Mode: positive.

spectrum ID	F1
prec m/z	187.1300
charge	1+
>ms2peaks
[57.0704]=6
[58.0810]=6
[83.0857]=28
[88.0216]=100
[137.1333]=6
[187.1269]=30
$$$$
No confident match or formula. Retention time: 0.1 min.

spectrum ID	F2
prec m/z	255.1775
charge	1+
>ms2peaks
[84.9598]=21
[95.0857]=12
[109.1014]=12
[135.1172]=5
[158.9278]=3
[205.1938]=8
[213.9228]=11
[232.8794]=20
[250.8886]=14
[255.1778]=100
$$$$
Low-mass fragments fit 135.1172 C10H15+, 109.1014 C8H13+, 95.0857 C7H11+. Retention time: 0.2 min.

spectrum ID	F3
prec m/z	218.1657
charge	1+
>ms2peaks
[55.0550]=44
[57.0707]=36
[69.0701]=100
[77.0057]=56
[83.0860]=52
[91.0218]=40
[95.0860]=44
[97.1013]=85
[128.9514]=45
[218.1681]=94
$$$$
Low-mass fragments fit 97.1013 C7H13+, 95.0860 C7H11+, 83.0860 C6H11+, 69.0701 C5H9+, 57.0707 C4H9+, 55.0550 C4H7+. Retention time: 0.2 min.

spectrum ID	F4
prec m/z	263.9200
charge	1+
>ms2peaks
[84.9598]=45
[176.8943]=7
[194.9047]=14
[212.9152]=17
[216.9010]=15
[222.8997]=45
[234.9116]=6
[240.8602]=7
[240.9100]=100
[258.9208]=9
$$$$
Reads as inorganic or metal-containing ion. Retention time: 0.2 min.

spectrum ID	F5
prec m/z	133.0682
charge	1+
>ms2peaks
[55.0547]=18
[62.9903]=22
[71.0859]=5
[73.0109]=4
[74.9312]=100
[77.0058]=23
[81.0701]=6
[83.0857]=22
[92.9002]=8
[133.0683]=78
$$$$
Tentative composition C6H13OS+. Retention time: 0.2 min.

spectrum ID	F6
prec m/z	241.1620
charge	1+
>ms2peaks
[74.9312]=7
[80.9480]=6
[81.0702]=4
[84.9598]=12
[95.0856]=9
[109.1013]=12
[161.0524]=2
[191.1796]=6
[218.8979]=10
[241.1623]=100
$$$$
Low-mass fragments fit 109.1013 C8H13+, 95.0856 C7H11+, 81.0702 C6H9+. Retention time: 0.2 min.

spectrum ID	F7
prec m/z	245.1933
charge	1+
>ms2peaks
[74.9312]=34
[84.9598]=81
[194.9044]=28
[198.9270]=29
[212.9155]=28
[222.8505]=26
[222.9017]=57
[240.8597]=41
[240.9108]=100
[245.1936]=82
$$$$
No annotation. Retention time: 0.3 min.

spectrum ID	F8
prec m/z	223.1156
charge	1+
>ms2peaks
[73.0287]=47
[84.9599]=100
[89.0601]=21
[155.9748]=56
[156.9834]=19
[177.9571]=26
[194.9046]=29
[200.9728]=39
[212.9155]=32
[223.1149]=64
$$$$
No annotation. Retention time: 0.3 min.

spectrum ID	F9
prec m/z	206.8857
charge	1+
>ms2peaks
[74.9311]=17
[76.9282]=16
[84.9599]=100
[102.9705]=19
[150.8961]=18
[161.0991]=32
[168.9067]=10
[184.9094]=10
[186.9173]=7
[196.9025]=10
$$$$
Reads as inorganic or metal-containing ion. Retention time: 0.3 min.

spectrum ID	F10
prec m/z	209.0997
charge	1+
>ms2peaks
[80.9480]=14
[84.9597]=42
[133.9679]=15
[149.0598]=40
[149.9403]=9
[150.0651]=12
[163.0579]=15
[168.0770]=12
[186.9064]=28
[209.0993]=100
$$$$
Tentative composition C12H17OS+. This spectrum alone may not be enough to confirm it. Retention time: 0.4 min.

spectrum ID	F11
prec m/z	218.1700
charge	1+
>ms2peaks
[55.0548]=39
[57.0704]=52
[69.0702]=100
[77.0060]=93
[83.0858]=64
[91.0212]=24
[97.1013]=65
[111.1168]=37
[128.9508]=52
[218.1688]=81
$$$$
Low-mass fragments fit 111.1168 C8H15+, 97.1013 C7H13+, 83.0858 C6H11+, 69.0702 C5H9+, 57.0704 C4H9+, 55.0548 C4H7+. Retention time: 0.7 min.

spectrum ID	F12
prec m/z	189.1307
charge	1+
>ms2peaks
[55.0547]=11 (C4H7+)
[57.0703]=8 (C4H9+)
[62.9903]=7 (CH3OS+)
[69.0702]=17 (C5H9+)
[77.0058]=22 (C2H5OS+)
[83.0857]=32 (C6H11+)
[91.0212]=8 (C3H7OS+ loss of C7H14)
[97.1012]=11 (C7H13+ loss of C3H8OS)
[166.9432]=13
[189.1308]=100 (C10H21OS+ precursor)
$$$$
Likely formula C10H20OS ([M+H]+, ion C10H21OS+). Retention time: 0.8 min.

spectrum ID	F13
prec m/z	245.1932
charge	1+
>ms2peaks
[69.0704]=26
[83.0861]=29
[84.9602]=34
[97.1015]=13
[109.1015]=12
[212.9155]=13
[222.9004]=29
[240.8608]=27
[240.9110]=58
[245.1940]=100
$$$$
Low-mass fragments fit 97.1015 C7H13+, 83.0861 C6H11+, 69.0704 C5H9+. Retention time: 0.9 min.

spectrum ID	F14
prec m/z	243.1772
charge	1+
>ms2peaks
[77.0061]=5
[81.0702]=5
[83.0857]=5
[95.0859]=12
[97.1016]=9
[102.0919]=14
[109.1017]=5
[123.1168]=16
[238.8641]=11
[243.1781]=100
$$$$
Low-mass fragments fit 123.1168 C9H15+, 109.1017 C8H13+, 97.1016 C7H13+, 95.0859 C7H11+, 83.0857 C6H11+, 81.0702 C6H9+. Retention time: 1.0 min.

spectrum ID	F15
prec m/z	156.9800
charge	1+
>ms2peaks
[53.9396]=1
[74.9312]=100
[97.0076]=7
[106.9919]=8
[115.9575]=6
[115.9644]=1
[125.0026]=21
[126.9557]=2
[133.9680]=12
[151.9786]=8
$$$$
Reads as inorganic or metal-containing ion. Retention time: 1.0 min.

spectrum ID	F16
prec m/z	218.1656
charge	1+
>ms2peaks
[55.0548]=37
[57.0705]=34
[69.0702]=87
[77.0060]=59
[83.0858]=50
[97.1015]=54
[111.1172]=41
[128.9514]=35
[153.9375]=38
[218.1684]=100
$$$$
Low-mass fragments fit 111.1172 C8H15+, 97.1015 C7H13+, 83.0858 C6H11+, 69.0702 C5H9+, 57.0705 C4H9+, 55.0548 C4H7+. Retention time: 1.1 min.

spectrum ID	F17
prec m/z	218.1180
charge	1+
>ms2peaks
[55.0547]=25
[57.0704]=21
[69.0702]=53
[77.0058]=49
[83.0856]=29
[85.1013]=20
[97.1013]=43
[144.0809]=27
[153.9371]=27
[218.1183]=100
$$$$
Low-mass fragments fit 144.0809 C10H10N+, 97.1013 C7H13+, 85.1013 C6H13+, 83.0856 C6H11+, 69.0702 C5H9+, 57.0704 C4H9+, 55.0547 C4H7+. Retention time: 1.1 min.

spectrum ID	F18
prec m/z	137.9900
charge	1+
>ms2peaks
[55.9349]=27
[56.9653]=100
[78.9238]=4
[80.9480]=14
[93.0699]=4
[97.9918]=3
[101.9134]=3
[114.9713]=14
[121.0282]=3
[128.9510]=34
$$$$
Reads as inorganic or metal-containing ion. Retention time: 1.1 min.

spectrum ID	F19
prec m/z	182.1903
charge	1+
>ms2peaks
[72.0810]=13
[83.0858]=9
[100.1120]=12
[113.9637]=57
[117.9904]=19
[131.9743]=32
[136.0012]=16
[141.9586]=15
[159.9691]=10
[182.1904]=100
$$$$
Ion formula C12H24N+; adduct and structure open. Some main peaks are unassigned, so the spectrum may be mixed. Retention time: 1.2 min.

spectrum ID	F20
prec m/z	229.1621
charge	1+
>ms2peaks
[69.0703]=4 (C5H9+)
[77.0059]=5 (C2H5OS+)
[81.0700]=5 (C6H9+)
[83.0857]=6 (C6H11+)
[91.0212]=5 (C3H7OS+)
[95.0856]=8 (C7H11+)
[97.1013]=11 (C7H13+)
[109.1012]=7 (C8H13+)
[123.1165]=6 (C9H15+)
[229.1622]=100 (C13H25OS+ precursor)
$$$$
Likely formula C13H24OS ([M+H]+, ion C13H25OS+). Retention time: 1.3 min.

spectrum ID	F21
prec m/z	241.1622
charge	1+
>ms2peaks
[58.0656]=3
[77.0058]=4 (C2H5OS+)
[81.0701]=4 (C6H9+)
[89.0601]=3
[95.0856]=12 (C7H11+)
[109.1014]=14 (C8H13+)
[123.1170]=10 (C9H15+)
[191.1796]=9 (C14H23+ loss of H2OS)
[201.1304]=5 (C11H21OS+ loss of C3H4)
[241.1623]=100 (C14H25OS+ precursor)
$$$$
Likely formula C14H24OS ([M+H]+, ion C14H25OS+). Retention time: 1.4 min.

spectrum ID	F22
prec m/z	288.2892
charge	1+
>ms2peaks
[64.0750]=3
[85.1008]=4 (C6H13+)
[88.0761]=7 (C4H10NO+)
[92.1073]=3
[106.0863]=14 (C4H12NO2+)
[109.1232]=3
[115.8656]=3
[183.1743]=6
[270.2788]=6 (C17H36NO+ loss of H2O)
[288.2889]=100 (C17H38NO2+ precursor)
$$$$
Likely formula C17H37NO2 ([M+H]+, ion C17H38NO2+). Retention time: 1.5 min.
Candidates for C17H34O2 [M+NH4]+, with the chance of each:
- Methyl hexadecanoate, CCCCCCCCCCCCCCCC(=O)OC 0.09
- FA 17:0, CCCCCCCCCCCCCCCCC(=O)O 0.05
- not listed 0.86

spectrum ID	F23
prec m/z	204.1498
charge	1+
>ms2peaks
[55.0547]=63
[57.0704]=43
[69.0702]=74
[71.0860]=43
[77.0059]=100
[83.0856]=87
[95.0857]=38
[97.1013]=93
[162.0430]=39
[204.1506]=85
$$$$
Low-mass fragments fit 97.1013 C7H13+, 95.0857 C7H11+, 83.0856 C6H11+, 71.0860 C5H11+, 69.0702 C5H9+, 57.0704 C4H9+, 55.0547 C4H7+. Retention time: 1.6 min.

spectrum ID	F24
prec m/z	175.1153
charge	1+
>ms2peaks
[57.0704]=9 (C4H9+)
[69.0702]=36 (C5H9+)
[74.9311]=8
[77.0058]=27 (C2H5OS+ loss of C7H14)
[83.0857]=16 (C6H11+ loss of C3H8OS)
[91.0213]=8 (C3H7OS+ loss of C6H12)
[92.9000]=7
[133.9269]=7
[151.9379]=21
[175.1153]=100 (C9H19OS+ precursor)
$$$$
Tentative composition C9H19OS+. Retention time: 1.6 min.
Candidates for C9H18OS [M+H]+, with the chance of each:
- CCCCCCCCC=S=O (in silico) 0.13
- not listed 0.87

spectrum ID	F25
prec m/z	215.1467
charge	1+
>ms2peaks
[77.0058]=9 (C2H5OS+)
[81.0700]=5 (C6H9+)
[83.0857]=9 (C6H11+)
[95.0856]=11 (C7H11+)
[109.1013]=13 (C8H13+)
[132.8897]=10
[133.9274]=5
[150.9002]=7
[151.9380]=19
[215.1467]=100 (C12H23OS+ precursor)
$$$$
Tentative composition C12H23OS+. Retention time: 1.7 min.

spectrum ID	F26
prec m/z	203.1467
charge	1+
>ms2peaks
[55.0547]=7 (C4H7+)
[57.0704]=5 (C4H9+)
[62.9903]=6 (CH3OS+)
[69.0702]=15 (C5H9+)
[71.0858]=8 (C5H11+)
[77.0058]=20 (C2H5OS+)
[83.0857]=16 (C6H11+)
[91.0213]=8 (C3H7OS+)
[97.1012]=18 (C7H13+)
[203.1466]=100 (C11H23OS+ precursor)
$$$$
Likely formula C11H22OS ([M+H]+, ion C11H23OS+). Retention time: 1.7 min.

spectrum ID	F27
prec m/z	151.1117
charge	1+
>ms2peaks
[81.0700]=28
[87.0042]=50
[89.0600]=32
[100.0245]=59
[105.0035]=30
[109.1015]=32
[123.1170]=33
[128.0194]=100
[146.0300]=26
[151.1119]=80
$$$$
Tentative composition C10H15O+. May be an in-source fragment. Retention time: 1.8 min.

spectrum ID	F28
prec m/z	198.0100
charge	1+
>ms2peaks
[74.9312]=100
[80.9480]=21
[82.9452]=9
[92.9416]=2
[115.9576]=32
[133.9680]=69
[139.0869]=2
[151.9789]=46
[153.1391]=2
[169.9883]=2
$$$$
Reads as inorganic or metal-containing ion. Retention time: 1.8 min.

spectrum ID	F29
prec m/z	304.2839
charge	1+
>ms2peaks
[57.0705]=25 (C4H9+)
[58.0656]=56 (C3H8N+)
[71.0858]=17 (C5H11+)
[74.0604]=26 (C3H8NO+)
[91.0544]=100 (C7H7+)
[101.0709]=22
[113.0599]=25 (C6H9O2+)
[122.0812]=40 (C4H12NO3+)
[212.2375]=49 (C14H30N+ loss of C3H8O3)
[256.2635]=20 (C16H34NO+ loss of CH4O2)
$$$$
Tentatively N,N-bis(2-hydroxyethyl)tridecan-1-amine oxide, CCCCCCCCCCCCC[N+]([O-])(CCO)CCO or a related isomer (C17H37NO3, [M+H]+). Retention time: 1.8 min.
Candidates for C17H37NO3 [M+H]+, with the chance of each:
- N,N-bis(2-hydroxyethyl)tridecan-1-amine oxide, CCCCCCCCCCCCC[N+]([O-])(CCO)CCO 0.52
- not listed 0.48

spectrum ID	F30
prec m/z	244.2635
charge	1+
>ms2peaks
[57.0704]=10 (C4H9+)
[62.0605]=10 (C2H8NO+)
[69.0702]=6 (C5H9+)
[71.0859]=6 (C5H11+)
[77.0059]=5
[83.0856]=2 (C6H11+)
[95.0858]=2 (C7H11+)
[97.1014]=3 (C7H13+)
[203.1468]=15
[244.2636]=100 (C15H34NO+ precursor)
$$$$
Ion formula C15H34NO+; adduct and structure open. Class: Organooxygen compounds. Retention time: 1.8 min.

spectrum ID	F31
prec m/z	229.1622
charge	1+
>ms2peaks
[77.0058]=4 (C2H5OS+)
[81.0702]=7 (C6H9+)
[83.0858]=7 (C6H11+)
[91.0215]=5 (C3H7OS+)
[95.0856]=10 (C7H11+)
[97.1013]=7 (C7H13+)
[109.1013]=11 (C8H13+)
[123.1168]=9 (C9H15+)
[179.1799]=4 (C13H23+ loss of H2OS)
[229.1624]=100 (C13H25OS+ precursor)
$$$$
Likely formula C13H24OS ([M+H]+, ion C13H25OS+). Retention time: 1.9 min.

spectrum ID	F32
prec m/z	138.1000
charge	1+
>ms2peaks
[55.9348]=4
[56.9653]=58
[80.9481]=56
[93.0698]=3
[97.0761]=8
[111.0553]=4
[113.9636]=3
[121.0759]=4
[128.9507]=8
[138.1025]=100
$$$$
No confident match or formula. Retention time: 1.9 min.

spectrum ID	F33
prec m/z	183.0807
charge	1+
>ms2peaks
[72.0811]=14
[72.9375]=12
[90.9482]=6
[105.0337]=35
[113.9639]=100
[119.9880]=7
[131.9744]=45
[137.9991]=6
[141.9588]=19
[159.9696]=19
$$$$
Tentative composition C13H11O+. Some main peaks are unassigned, so the spectrum may be mixed. Retention time: 2.0 min.

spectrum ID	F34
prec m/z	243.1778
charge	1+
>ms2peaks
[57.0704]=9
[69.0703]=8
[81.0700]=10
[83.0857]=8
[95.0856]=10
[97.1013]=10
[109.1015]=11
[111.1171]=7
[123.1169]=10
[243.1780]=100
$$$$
Ranked ion formulas (unconfirmed): C14H27OS+ (94% of fragment height). Under C14H27OS+: main product ions: 123.1169 C9H15+, 111.1171 C8H15+, 109.1015 C8H13+, 97.1013 C7H13+, 95.0856 C7H11+, 83.0857 C6H11+, 81.0700 C6H9+, 69.0703 C5H9+, 57.0704 C4H9+. Retention time: 2.0 min.

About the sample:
Instrument: Q Exactive
Run type: blank
Method: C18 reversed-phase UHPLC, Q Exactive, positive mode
Data set: EMP 500 Metabolomics
Tags: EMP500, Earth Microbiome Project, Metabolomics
